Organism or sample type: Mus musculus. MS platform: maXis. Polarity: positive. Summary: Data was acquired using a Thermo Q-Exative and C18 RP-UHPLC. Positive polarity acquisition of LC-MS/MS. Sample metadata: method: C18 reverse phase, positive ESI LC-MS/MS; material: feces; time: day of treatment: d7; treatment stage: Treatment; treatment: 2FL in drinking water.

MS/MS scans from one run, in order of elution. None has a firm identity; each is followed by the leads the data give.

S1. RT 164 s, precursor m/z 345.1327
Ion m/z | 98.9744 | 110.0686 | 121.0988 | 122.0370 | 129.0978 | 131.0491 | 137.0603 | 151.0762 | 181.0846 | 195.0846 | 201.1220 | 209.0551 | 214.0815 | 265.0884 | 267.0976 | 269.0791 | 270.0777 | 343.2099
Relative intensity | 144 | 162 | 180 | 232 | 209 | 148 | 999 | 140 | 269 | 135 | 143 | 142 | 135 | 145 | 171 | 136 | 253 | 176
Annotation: By mass alone: 137.0603 C8H9O2+.

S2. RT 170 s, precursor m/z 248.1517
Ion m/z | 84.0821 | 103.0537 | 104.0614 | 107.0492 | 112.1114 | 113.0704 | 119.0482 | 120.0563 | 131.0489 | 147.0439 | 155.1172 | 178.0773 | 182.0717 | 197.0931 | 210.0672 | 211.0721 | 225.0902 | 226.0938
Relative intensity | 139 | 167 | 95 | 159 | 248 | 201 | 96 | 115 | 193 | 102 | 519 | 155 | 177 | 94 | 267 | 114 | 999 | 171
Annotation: By mass alone: 113.0704 C5H9N2O+, 112.1114 C7H14N+.

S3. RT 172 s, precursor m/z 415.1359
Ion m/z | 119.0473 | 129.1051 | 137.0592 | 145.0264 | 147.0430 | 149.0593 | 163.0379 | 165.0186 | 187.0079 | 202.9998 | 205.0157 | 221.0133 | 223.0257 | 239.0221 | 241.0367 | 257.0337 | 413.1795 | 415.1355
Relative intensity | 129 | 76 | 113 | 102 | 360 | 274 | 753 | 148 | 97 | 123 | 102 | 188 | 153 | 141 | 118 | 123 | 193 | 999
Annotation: Ion formula probably C20H24NaO8+. A better scan would help confirm this. Estimated probability 0.72.
Peak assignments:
- 119.0473 = C6H8NaO+
- 137.0592 = C8H9O2+
- 145.0264 = C7H6NaO2+
- 147.0430 = C9H7O2+
- 149.0593 = C9H9O2+
- 163.0379 = C9H7O3+
- 165.0186 = C8H5O4+
- 415.1355 = C20H24NaO8+ (precursor)

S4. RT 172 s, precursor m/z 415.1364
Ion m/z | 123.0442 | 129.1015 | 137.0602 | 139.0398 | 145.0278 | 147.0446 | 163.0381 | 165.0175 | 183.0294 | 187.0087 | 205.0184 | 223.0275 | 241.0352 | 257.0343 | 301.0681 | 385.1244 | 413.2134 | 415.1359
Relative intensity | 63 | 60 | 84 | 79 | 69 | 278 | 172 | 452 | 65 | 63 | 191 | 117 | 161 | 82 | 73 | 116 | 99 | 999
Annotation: By mass alone: 137.0602 C8H9O2+, 123.0442 C7H7O2+.

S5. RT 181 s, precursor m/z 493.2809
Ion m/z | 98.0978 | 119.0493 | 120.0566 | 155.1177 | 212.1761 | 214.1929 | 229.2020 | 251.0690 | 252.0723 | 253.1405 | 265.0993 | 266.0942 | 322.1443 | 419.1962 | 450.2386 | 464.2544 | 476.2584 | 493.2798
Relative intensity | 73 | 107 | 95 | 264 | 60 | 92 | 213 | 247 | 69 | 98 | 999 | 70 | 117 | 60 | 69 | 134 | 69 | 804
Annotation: C28H37N4O4+; most likely C28H36N4O4 as [M+H]+. No structure assigned. A better scan would help confirm this. Estimated probability 0.87.
Peak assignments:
- 119.0493 = C8H7O+
- 155.1177 = C8H15N2O+
- 212.1761 = C11H22N3O+
- 229.2020 = C11H25N4O+
- 322.1443 = C20H20NO3+
- 419.1962 = C25H27N2O4+ (loss of C3H10N2)
- 450.2386 = C26H32N3O4+ (loss of C2H5N)
- 464.2544 = C27H34N3O4+ (loss of CH3N)
- 493.2798 = C28H37N4O4+ (precursor)
Structure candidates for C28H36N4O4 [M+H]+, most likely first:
- O=C1C2c3cc(ccc3OC2c2ccc(O)cc2)C2CC(O)=NCCCN1CCCCNCCCN2: 0.22
- O=C1CC2NCCCNCCCCN(CCCN1)C(=O)C=Cc1ccc(O)c(c1)Oc1ccc2cc1: 0.12
- O=C1CC2NCCCNCCCCN(CCCN1)C(=O)C1c3c(cccc32)OC1c1ccc(O)cc1: 0.12
- none of these: 0.54

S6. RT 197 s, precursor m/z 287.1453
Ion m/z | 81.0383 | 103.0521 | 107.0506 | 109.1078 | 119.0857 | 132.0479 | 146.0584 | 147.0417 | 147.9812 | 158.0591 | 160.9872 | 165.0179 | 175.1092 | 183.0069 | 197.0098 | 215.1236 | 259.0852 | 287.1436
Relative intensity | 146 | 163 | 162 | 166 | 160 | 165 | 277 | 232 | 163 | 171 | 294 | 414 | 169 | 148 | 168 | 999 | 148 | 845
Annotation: By mass alone: 119.0857 C9H11+.

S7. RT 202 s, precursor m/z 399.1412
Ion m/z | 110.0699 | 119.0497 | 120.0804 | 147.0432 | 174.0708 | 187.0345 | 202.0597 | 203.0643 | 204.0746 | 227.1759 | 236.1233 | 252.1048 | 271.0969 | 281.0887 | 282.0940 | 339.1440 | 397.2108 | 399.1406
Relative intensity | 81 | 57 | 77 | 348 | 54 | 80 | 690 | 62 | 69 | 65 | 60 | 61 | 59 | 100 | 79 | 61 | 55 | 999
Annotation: By mass alone: 120.0804 C8H10N+.

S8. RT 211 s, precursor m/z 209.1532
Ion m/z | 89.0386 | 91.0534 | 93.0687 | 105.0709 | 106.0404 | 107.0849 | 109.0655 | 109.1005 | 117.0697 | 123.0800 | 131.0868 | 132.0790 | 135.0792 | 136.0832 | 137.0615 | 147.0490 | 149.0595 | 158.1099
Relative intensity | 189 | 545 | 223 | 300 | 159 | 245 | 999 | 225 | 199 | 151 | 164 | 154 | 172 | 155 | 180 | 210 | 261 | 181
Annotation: The ion is C13H21O2+. Much of the strong signal is not assigned to this ion.

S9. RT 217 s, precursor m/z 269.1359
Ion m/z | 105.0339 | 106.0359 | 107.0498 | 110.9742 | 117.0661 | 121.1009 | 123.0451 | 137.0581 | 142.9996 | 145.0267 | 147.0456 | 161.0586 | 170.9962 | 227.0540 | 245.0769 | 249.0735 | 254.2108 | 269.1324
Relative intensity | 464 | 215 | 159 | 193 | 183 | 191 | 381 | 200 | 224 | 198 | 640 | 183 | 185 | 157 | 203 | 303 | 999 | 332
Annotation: By mass alone: 117.0661 C4H9N2O2+.

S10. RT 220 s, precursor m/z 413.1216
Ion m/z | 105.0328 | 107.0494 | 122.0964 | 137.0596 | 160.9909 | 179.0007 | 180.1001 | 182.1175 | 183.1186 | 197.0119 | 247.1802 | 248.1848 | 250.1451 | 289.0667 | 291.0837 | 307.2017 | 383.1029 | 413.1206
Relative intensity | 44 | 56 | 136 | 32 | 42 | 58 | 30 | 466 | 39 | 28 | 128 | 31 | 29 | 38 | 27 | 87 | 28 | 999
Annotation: By mass alone: 122.0964 C8H12N+, 107.0494 C7H7O+.

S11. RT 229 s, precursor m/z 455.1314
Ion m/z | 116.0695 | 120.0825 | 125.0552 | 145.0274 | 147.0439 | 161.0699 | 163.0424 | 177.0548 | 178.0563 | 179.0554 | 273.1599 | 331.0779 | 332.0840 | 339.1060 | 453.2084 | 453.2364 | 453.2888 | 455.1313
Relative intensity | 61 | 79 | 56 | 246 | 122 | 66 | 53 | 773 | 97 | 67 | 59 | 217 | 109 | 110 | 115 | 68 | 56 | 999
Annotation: Unknown.

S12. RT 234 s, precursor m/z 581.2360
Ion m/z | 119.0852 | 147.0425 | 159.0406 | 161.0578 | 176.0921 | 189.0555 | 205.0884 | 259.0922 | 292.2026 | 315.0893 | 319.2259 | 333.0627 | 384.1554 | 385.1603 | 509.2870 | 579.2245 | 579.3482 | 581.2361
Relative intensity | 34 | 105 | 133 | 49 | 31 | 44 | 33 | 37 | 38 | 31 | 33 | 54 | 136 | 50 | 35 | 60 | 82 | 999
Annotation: By mass alone: 119.0852 C9H11+.

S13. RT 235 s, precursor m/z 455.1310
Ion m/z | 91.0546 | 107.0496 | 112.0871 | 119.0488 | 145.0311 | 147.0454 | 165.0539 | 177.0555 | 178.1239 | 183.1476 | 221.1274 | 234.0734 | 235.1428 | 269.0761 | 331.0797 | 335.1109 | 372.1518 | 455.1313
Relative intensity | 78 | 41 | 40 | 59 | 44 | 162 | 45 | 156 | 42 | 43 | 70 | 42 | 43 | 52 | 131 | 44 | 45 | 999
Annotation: Ion formula probably C22H24NaO9+. A better scan would help confirm this.

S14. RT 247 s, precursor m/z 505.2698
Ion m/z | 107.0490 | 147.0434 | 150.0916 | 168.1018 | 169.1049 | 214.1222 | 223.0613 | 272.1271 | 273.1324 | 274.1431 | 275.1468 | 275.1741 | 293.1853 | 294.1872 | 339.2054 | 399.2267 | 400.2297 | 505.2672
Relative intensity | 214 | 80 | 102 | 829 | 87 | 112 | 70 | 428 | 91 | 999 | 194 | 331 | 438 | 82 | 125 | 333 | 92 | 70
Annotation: C30H37N2O5+; most likely C30H36N2O5 as [M+H]+. No structure assigned. Estimated probability 0.77.
Peak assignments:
- 107.0490 = C7H7O+
- 147.0434 = C9H7O2+
- 150.0916 = C9H12NO+
- 168.1018 = C9H14NO2+
- 214.1222 = C14H16NO+
- 272.1271 = C16H18NO3+
- 274.1431 = C16H20NO3+
- 275.1741 = C16H23N2O2+
- 293.1853 = C16H25N2O3+
- 339.2054 = C21H27N2O2+
- 399.2267 = C23H31N2O4+
- 505.2672 = C30H37N2O5+ (precursor)

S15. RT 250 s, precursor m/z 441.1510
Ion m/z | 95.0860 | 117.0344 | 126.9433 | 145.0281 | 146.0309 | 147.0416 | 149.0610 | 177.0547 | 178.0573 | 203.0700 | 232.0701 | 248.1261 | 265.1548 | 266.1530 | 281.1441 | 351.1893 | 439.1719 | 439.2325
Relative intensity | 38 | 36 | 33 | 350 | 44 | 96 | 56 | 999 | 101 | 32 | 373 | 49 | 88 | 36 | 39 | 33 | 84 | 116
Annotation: Ion formula probably C22H26NaO8+. Estimated probability 0.55.
Peak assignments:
- 145.0281 = C9H5O2+
- 147.0416 = C7H8NaO2+
- 177.0547 = C10H9O3+
- 232.0701 = C11H13NaO4+•

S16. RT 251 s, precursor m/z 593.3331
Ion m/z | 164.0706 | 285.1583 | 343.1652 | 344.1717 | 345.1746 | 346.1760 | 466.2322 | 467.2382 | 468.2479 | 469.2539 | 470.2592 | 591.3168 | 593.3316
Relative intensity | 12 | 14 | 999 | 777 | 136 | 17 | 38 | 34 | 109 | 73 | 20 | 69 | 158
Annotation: C33H45N4O6+; most likely C33H44N4O6 as [M+H]+. No structure assigned. Class: Tetrapyrroles and derivatives. Estimated probability 0.73.
Peak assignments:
- 343.1652 = C19H23N2O4+
- 344.1717 = C19H24N2O4+•
- 468.2479 = C26H34N3O5+
- 593.3316 = C33H45N4O6+ (precursor)
Structure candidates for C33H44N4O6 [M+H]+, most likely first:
- CCC1=C(C)C(Cc2[nH]c(C=C3N=C(CC4NC(=O)C(C)C4CC)C(C)=C3CCC(=O)O)c(CCC(=O)O)c2C)NC1=O (in silico): 0.16
- none of these: 0.84

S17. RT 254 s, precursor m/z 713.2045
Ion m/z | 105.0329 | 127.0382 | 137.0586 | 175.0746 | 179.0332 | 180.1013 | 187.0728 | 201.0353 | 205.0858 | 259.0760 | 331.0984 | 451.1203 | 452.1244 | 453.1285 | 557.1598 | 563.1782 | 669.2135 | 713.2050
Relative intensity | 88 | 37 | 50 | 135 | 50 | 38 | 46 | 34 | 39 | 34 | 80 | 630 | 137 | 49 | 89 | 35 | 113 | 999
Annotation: Ion formula probably C33H38NaO16+. Estimated probability 0.78.
Peak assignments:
- 105.0329 = C7H5O+
- 127.0382 = C6H7O3+
- 175.0746 = C11H11O2+
- 179.0332 = C9H7O4+
- 187.0728 = C10H12NaO2+
- 205.0858 = C12H13O3+
- 259.0760 = C18H11O2+
- 331.0984 = C12H20NaO9+
- 451.1203 = C19H24NaO11+
- 563.1782 = C27H31O13+
- 669.2135 = C32H38NaO14+ (loss of CO2)
- 713.2050 = C33H38NaO16+ (precursor)

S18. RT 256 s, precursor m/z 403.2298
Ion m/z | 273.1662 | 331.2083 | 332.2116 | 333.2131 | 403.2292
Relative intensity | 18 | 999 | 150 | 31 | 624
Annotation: C18H36NaO8+; most likely C18H36O8 as [M+Na]+. No structure assigned. Estimated probability 0.85.
Peak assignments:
- 331.2083 = C15H32NaO6+ (loss of C3H4O2)
- 403.2292 = C18H36NaO8+ (precursor)
Structure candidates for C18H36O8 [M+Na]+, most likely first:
- CC(O)COC(C)COC(C)COC(C)COC(C)COCCC(=O)O: 0.30
- CCC(C)COCCOCCOCCOCCOCCOCCC(=O)O: 0.12
- CC(O)COC(C)COC(C)COC(C)COC(C)COC(C)C(=O)O (in silico): 0.03
- none of these: 0.55

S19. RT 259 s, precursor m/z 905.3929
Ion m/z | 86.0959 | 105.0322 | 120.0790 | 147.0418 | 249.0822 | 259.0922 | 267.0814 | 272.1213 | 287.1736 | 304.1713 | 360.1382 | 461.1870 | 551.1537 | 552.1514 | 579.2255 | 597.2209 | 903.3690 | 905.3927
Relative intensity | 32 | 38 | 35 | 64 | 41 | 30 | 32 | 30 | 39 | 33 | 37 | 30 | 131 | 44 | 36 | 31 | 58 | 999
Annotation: Tentatively Velpatasvir, COCC1CC(c2ncc(-c3ccc4c(c3)COc3cc5c(ccc6nc(C7CCC(C)N7C(=O)C(NC(=O)OC)C(C)C)[nH]c65)cc3-4)[nH]2)N(C(=O)C(NC(=O)OC)c2ccccc2)C1 (C49H54N8O8, [M+Na]+). A better scan would help confirm this. Estimated probability 0.57.
Peak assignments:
- 86.0959 = C5H12N+
- 105.0322 = C5H3N3+•
- 120.0790 = C6H11NNa+
- 272.1213 = C9H19N3NaO5+
- 905.3927 = C49H54N8NaO8+ (precursor)
Structure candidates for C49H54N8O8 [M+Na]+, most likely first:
- Velpatasvir, COCC1CC(c2ncc(-c3ccc4c(c3)COc3cc5c(ccc6nc(C7CCC(C)N7C(=O)C(NC(=O)OC)C(C)C)[nH]c65)cc3-4)[nH]2)N(C(=O)C(NC(=O)OC)c2ccccc2)C1: 0.57
- COCC1CC(c2ncc(-c3ccc4c(c3)COc3cc5c(ccc6[nH]c(C7CC(C)CN7C(=O)C(NC(=O)OC)C(C)C)nc65)cc3-4)[nH]2)N(C(=O)C(NC(=O)OC)c2ccccc2)C1: 0.11
- none of these: 0.32

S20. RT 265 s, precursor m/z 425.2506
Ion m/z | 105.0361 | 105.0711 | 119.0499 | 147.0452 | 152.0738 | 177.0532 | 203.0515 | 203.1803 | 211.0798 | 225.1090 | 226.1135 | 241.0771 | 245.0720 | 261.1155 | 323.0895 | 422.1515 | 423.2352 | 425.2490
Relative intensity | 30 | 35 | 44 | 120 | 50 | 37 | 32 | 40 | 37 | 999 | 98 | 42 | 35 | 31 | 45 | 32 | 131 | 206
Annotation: Ion formula probably C21H38NaO7+. Estimated probability 0.57.
Peak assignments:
- 119.0499 = C8H7O+
- 225.1090 = C10H18NaO4+
- 425.2490 = C21H38NaO7+ (precursor)

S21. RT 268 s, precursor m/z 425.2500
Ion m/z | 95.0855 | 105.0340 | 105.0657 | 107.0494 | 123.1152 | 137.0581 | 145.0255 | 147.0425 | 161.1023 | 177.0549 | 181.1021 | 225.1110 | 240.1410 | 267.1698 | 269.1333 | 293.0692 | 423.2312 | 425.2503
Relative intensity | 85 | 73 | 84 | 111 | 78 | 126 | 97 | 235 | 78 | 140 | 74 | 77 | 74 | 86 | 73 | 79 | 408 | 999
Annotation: By mass alone: 107.0494 C7H7O+, 105.0657 C3H9N2O2+, 95.0855 C7H11+.

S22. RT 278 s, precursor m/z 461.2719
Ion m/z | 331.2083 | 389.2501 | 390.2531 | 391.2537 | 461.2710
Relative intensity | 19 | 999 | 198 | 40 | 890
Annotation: C21H42NaO9+; most likely C21H42O9 as [M+Na]+. No structure assigned. Estimated probability 0.78.
Peak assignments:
- 389.2501 = C18H38NaO7+ (loss of C3H4O2)
- 461.2710 = C21H42NaO9+ (precursor)
Structure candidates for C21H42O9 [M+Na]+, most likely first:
- CC(O)COC(C)COC(C)COC(C)COC(C)COC(C)COCCC(=O)O: 0.24
- CC(O)COC(C)COC(C)COC(C)COC(C)COC(C)COC(C)C(=O)O (in silico): 0.11
- none of these: 0.65

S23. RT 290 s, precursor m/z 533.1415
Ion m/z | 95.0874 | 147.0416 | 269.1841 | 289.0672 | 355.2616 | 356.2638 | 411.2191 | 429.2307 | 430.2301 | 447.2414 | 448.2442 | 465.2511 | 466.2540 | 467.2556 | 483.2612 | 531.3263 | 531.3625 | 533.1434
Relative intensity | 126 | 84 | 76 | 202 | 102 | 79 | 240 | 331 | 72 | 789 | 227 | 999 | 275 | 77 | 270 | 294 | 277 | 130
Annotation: Ion formula probably C27H26NaO10+. A better scan would help confirm this. Much of the strong signal is not assigned to this ion.

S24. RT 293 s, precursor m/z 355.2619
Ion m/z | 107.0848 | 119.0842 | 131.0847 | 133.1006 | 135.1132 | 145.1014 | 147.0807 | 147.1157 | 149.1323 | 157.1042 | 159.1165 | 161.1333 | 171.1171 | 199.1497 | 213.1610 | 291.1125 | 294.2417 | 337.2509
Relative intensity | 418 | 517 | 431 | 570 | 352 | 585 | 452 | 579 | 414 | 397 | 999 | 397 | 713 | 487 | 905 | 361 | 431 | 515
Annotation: The ion is C24H35O2+.

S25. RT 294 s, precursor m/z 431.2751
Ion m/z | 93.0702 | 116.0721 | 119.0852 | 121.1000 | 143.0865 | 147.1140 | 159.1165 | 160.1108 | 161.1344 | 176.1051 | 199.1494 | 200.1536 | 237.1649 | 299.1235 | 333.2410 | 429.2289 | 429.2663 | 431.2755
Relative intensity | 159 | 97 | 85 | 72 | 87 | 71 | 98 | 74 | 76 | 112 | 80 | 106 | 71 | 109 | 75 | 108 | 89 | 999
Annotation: The ion is C24H40NaO5+. A better scan would help confirm this.
